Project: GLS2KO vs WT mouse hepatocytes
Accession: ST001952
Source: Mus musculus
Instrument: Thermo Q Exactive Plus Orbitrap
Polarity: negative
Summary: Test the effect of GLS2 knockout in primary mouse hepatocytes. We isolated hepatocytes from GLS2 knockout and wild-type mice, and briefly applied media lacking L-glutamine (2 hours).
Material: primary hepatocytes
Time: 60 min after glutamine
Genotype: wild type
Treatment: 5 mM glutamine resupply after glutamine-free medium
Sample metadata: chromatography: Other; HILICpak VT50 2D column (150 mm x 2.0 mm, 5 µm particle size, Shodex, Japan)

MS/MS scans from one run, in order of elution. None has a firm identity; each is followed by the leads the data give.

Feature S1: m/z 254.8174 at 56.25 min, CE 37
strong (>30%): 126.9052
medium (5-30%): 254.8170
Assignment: Likely inorganic or metal-containing ion.

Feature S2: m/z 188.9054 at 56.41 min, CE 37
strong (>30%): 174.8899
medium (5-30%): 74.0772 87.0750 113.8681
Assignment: Likely inorganic or metal-containing ion.

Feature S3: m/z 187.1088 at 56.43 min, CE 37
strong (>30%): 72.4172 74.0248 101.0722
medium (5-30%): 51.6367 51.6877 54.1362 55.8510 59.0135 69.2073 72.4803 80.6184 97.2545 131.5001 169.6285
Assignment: C8H15N2O3-; most likely C8H16N2O3 as [M-H]-. No structure assigned. Some main peaks are unassigned, so the spectrum may be mixed.
